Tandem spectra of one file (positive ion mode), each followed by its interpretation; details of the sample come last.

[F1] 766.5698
S, >20%: [184.075]
M, 5-20%: [86.094	146.983 [C4H4O4P+]	158.045 [C6H8NO4+]	160.179	164.002	185.075	577.513	578.532 [C40H68NO+]	766.571 [precursor]]
Result: Tentative composition C44H81NO7P+. Likely class: Glycerophospholipids. Retention time: 9.3 min.

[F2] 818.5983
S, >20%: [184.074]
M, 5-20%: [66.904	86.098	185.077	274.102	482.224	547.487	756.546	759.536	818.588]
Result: Tentative composition C48H85NO7P+. A better scan would help confirm this. Retention time: 9.7 min.

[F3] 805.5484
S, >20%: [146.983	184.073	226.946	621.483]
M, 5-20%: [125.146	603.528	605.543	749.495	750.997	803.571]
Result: Tentative composition C45H78N2O8P+. Retention time: 9.5 min.

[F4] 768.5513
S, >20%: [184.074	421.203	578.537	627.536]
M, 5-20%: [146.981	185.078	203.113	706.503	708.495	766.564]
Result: Tentative composition C43H79NO8P+. Retention time: 10.3 min.

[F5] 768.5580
S, >20%: [184.073]
M, 5-20%: [127.117	169.034	204.077 [C8H15NO3P+]	372.156 [C17H27NO6P+]	577.514	578.525 [C33H73NO4P+]	628.549	707.489	766.566]
Result: Tentative composition C43H79NO8P+. Likely class: Glycerophospholipids. Retention time: 9.3 min.

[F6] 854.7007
S, >20%: [184.074]
M, 5-20%: [125.001	146.977	321.836	511.479	577.527	725.568 [C42H80NO6P+•]	726.567	807.994	854.689]
Result: A weak lead: PC O-42:3, C50H96NO7P, [M+H]+. A better scan would help confirm this. Retention time: 9.0 min.

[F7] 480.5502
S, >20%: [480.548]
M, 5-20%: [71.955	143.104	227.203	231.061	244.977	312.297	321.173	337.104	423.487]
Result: Tentative composition C33H70N+. A better scan would help confirm this. Much of the strong signal is not assigned to this ion. Retention time: 9.6 min.

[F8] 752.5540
S, >20%: [146.982	184.072	361.275 [C23H37O3+]]
M, 5-20%: [185.079	337.275 [C21H37O3+]	339.282	362.276	387.286	549.493 [C38H63NO+•]	695.457]
Result: Tentative composition C43H79NO7P+. A better scan would help confirm this. Retention time: 9.5 min.

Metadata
Organism or sample type: Homo sapiens
Mass spectrometer: maXis
Study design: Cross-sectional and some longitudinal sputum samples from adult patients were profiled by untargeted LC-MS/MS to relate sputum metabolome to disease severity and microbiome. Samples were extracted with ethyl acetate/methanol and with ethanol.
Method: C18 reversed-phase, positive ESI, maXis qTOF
Material: sputum
Dataset: Cross Sectional CF Sputum Samples
MassIVE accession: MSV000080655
